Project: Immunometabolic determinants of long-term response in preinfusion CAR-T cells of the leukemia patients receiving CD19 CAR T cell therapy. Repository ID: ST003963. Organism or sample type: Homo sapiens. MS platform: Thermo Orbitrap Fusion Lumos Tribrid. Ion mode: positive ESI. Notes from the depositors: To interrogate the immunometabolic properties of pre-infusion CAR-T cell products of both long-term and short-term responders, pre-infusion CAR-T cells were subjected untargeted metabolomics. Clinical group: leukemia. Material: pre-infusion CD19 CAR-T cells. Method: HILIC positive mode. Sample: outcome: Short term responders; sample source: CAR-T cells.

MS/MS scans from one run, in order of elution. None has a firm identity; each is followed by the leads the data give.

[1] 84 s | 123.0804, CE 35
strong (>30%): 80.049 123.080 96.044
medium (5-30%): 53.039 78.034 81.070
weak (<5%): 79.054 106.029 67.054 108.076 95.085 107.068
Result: Best ion formula, uncertain: C8H11O+. This spectrum alone may not be enough to confirm it. The spectrum may be mixed.

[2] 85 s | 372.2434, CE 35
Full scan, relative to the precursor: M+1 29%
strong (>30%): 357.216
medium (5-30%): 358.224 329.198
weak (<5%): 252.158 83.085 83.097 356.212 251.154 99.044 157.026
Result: Ion formula C25H30N3+; adduct and structure open. Much of the strong signal is not assigned to this ion.

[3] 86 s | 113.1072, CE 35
strong (>30%): 113.107 [C6H13N2+ (precursor)]
medium (5-30%): 83.060 [C4H7N2+ (loss of C2H6)] 54.034 [C3H4N+ (loss of C3H9N)] 81.045 86.060 95.060 58.065 [C3H8N+ (loss of C3H5N)]
weak (<5%): 68.049 [C4H6N+ (loss of C2H7N)] 59.049 84.081 [C5H10N+ (loss of CH3N)] 70.065 [C4H8N+ (loss of C2H5N)] 69.045 [C3H5N2+ (loss of C3H8)] 56.049 [C3H6N+ (loss of C3H7N)] 96.081 [C6H10N+ (loss of NH3)]
Result: Tentatively 1,4-Diazabicyclo[2.2.2]octane, C1CN2CCN1CC2 or a related isomer (C6H12N2, [M+H]+). (p = 0.54) The spectrum may be mixed.
Chance of each structure for C6H12N2 [M+H]+: 1,4-Diazabicyclo[2.2.2]octane, C1CN2CCN1CC2: 39% | other: 61%

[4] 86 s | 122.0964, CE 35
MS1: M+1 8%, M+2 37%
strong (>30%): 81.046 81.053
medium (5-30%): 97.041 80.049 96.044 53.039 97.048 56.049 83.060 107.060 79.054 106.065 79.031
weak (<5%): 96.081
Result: Ion formula C8H12N+; adduct and structure open. This scan alone may not settle the call. Much of the strong signal is not assigned to this ion.

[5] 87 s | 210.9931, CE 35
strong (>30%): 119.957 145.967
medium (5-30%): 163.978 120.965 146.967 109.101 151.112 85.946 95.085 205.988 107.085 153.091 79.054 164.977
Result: Likely inorganic or metal-containing ion. This scan alone may not settle the call. (p = 0.78)

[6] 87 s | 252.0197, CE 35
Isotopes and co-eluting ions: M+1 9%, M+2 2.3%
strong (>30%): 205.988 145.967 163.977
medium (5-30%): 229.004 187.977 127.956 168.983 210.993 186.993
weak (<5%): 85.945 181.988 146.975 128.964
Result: Likely inorganic or metal-containing ion. (p = 0.80)

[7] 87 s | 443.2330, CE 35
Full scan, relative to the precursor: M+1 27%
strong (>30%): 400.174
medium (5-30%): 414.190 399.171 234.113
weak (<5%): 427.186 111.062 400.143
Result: Best ion formula, uncertain: C28H31N2O3+. Much of the strong signal is not assigned to this ion.

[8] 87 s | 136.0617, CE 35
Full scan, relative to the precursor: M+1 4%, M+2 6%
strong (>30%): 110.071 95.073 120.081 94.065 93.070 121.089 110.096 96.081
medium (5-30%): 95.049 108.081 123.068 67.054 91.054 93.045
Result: Ion formula C5H6N5+; adduct and structure open. This scan alone may not settle the call. Much of the strong signal is not assigned to this ion.

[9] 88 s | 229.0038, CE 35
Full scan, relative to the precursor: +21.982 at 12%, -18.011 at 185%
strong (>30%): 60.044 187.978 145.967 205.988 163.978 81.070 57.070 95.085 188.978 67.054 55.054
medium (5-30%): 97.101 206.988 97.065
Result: Likely inorganic or metal-containing ion. This scan alone may not settle the call. (p = 0.78)

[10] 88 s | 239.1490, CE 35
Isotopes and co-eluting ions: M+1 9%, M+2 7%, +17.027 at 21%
strong (>30%): 89.060 [C4H9O2+ (*CCOCCO)] 133.086 [C6H13O3+ (*CCOCCOCCO)]
medium (5-30%): 105.045 123.080 [C8H11O+] 95.049 [C6H7O+] 239.151 [C10H23O6+ (precursor)]
weak (<5%): 116.972 85.065 77.038 222.273 192.080 75.019 214.209
Result: Likely pentaethylene glycol, OCCOCCOCCOCCOCCO (C10H22O6, [M+H]+). Class: Organooxygen compounds. (p = 0.77).
Chance of each structure for C10H22O6 [M+H]+: pentaethylene glycol, OCCOCCOCCOCCOCCO: 77% | other: 23%

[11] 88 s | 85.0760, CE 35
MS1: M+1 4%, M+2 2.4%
strong (>30%): 68.049 [C4H6N+ (loss of NH3)] 85.076 [C4H9N2+ (precursor)]
medium (5-30%): 56.049 [C3H6N+ (loss of CH3N)] 59.025
Result: Likely formula C4H8N2 ([M+H]+, ion C4H9N2+). (p = 0.78)

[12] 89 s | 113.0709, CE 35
strong (>30%): 86.060 [C4H8NO+ (loss of HCN)] 113.071 [C5H9N2O+ (precursor)] 54.034 [C3H4N+ (loss of C2H5NO)] 83.060 [C4H7N2+ (loss of CH2O)] 58.065 [C3H8N+ (loss of C2HNO)] 81.045 [C4H5N2+ (loss of CH4O)] 84.081 59.049 [C3H7O+ (loss of C2H2N2)] 56.049 [C3H6N+ (loss of C2H3NO)] 95.060 [C5H7N2+ (loss of H2O)]
medium (5-30%): 70.065 [C4H8N+ (loss of HNCO)] 68.049 [C4H6N+ (loss of CH3NO)] 69.045 [C3H5N2+ (loss of C2H4O)] 96.081
Result: Likely formula C5H8N2O ([M+H]+, ion C5H9N2O+). (p = 0.81) The spectrum may be mixed.

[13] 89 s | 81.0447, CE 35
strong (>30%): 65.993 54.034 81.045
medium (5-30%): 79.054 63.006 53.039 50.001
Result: Likely formula C4H4N2 ([M+H]+, ion C4H5N2+). The spectrum may be mixed.

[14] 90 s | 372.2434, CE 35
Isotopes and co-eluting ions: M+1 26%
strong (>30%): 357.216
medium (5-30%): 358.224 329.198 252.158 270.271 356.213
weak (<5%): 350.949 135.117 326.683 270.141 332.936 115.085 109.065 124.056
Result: Ion formula C25H30N3+; adduct and structure open. Much of the strong signal is not assigned to this ion.

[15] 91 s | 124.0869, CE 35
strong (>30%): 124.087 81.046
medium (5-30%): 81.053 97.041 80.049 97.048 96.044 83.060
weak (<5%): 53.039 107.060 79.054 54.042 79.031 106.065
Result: Likely formula C6H9N3 ([M+H]+, ion C6H10N3+). The spectrum may be mixed.

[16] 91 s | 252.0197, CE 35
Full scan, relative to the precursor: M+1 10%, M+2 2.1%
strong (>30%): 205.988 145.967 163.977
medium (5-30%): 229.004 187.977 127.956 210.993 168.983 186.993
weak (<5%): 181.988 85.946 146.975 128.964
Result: Likely inorganic or metal-containing ion. (p = 0.80)

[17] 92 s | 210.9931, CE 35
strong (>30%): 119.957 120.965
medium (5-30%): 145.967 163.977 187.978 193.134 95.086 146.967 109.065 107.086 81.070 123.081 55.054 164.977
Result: Likely inorganic or metal-containing ion. This scan alone may not settle the call. (p = 0.78)

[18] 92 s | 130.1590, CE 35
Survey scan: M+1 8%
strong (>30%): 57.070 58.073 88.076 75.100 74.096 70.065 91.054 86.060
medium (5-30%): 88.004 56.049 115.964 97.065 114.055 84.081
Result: Ion formula C8H20N+; adduct and structure open. May be an in-source fragment. Much of the strong signal is not assigned to this ion.

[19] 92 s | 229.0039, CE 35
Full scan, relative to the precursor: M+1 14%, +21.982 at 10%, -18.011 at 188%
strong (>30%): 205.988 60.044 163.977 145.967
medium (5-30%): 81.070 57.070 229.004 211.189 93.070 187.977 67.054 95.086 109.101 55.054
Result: Likely inorganic or metal-containing ion. This scan alone may not settle the call. (p = 0.78)

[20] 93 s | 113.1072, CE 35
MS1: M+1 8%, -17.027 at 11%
strong (>30%): 113.107 [C6H13N2+ (precursor)]
medium (5-30%): 86.060 83.060 [C4H7N2+ (loss of C2H6)] 54.034 [C3H4N+ (loss of C3H9N)] 58.065 [C3H8N+ (loss of C3H5N)] 95.060
weak (<5%): 84.081 [C5H10N+ (loss of CH3N)] 69.045 [C3H5N2+ (loss of C3H8)] 56.049 [C3H6N+ (loss of C3H7N)] 68.049 [C4H6N+ (loss of C2H7N)] 70.065 [C4H8N+ (loss of C2H5N)] 81.045 85.076 [C4H9N2+ (loss of C2H4)] 59.049
Result: Ion formula C6H13N2+; adduct and structure open. (p = 1.00)

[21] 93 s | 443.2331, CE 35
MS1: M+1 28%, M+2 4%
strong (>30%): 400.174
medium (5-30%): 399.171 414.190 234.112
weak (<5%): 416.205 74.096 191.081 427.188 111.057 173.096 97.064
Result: Best ion formula, uncertain: C28H31N2O3+. Much of the strong signal is not assigned to this ion.

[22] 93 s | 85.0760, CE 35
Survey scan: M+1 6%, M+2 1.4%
strong (>30%): 85.076 [C4H9N2+ (precursor)] 68.049 [C4H6N+ (loss of NH3)]
medium (5-30%): 58.065 [C3H8N+ (loss of HCN)] 50.937 79.978 51.024 59.061 [C2H7N2+ (loss of C2H2)] 62.024 66.931
Result: Likely formula C4H8N2 ([M+H]+, ion C4H9N2+). (p = 0.75)

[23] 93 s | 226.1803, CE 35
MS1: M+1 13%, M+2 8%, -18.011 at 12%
strong (>30%): 114.091 [C6H12NO+] 96.081 [C6H10N+] 209.165 210.185 69.070 [C5H9+]
medium (5-30%): 79.054 [C6H7+] 100.112 [C6H14N+] 113.107 55.054 [C4H7+] 123.080 [C8H11O+] 81.070 [C6H9+] 95.085 [C7H11+] 67.054 [C5H7+] 121.101 [C9H13+]
Result: Likely formula C13H23NO2 ([M+H]+, ion C13H24NO2+). (p = 0.74)

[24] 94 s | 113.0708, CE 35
strong (>30%): 113.071 [C5H9N2O+ (precursor)] 83.060 [C4H7N2+ (loss of CH2O)] 86.060 [C4H8NO+ (loss of HCN)] 95.060 [C5H7N2+ (loss of H2O)] 58.065 [C3H8N+ (loss of C2HNO)] 54.034 [C3H4N+ (loss of C2H5NO)]
medium (5-30%): 84.081 70.065 [C4H8N+ (loss of HNCO)] 68.049 [C4H6N+ (loss of CH3NO)] 56.049 [C3H6N+ (loss of C2H3NO)] 81.045 [C4H5N2+ (loss of CH4O)] 59.049 [C3H7O+ (loss of C2H2N2)] 85.076 [C4H9N2+ (loss of CO)] 69.045 [C3H5N2+ (loss of C2H4O)]
Result: Likely formula C5H8N2O ([M+H]+, ion C5H9N2O+). (p = 0.82) The spectrum may be mixed.

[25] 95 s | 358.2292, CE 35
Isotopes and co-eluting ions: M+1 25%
strong (>30%): 358.228 [C24H28N3+ (precursor)]
medium (5-30%): 342.197 [C23H24N3+ (loss of CH4)]
weak (<5%): 343.205 [C23H25N3+•] 237.139 [C16H17N2+] 314.178
Result: [M]+ of C24H28N3; best candidate, uncertain: CNc1ccc(C(=C2C=CC(=[N+](C)C)C=C2)c2ccc(N(C)C)cc2)cc1. Class: Benzene and substituted derivatives. (p = 0.60).
Chance of each structure for C24H28N3 [M]+: CNc1ccc(C(=C2C=CC(=[N+](C)C)C=C2)c2ccc(N(C)C)cc2)cc1: 60% | other: 40%

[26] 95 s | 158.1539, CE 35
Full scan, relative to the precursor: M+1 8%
strong (>30%): 158.154 [C9H20NO+ (precursor)] 58.065 [C3H8N+]
medium (5-30%): 85.065 [C5H9O+ (loss of C4H11N)] 57.070 [C4H9+] 123.117 [C9H15+ (loss of H2O + NH3)] 102.091 [C5H12NO+ (loss of C4H8)]
weak (<5%): 141.066 81.070 [C6H9+ (loss of C3H11NO)] 95.086 [C7H11+ (loss of C2H9NO)] 67.054 [C5H7+ (loss of C4H13NO)] 87.055 56.049 85.040 84.081
Result: [M+H]+ of C9H19NO; best candidate, uncertain: 2,2,6,6-Tetramethyl-4-piperidinol, CC1(C)CC(O)CC(C)(C)N1. (p = 0.56).
Chance of each structure for C9H19NO [M+H]+: 2,2,6,6-Tetramethyl-4-piperidinol, CC1(C)CC(O)CC(C)(C)N1: 56% | other: 44%

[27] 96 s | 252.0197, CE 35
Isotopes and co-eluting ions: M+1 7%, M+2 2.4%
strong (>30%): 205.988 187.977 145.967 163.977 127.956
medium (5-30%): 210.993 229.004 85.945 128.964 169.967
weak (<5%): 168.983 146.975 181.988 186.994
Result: Likely inorganic or metal-containing ion. (p = 0.80)

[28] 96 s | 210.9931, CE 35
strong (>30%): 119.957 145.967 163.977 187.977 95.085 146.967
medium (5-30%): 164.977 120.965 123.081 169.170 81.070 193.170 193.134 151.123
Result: Likely inorganic or metal-containing ion. (p = 0.80)

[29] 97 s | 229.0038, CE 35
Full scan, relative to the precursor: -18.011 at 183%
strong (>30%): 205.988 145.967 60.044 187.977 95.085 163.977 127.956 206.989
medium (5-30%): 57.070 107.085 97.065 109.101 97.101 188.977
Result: Likely inorganic or metal-containing ion. This scan alone may not settle the call. (p = 0.78)
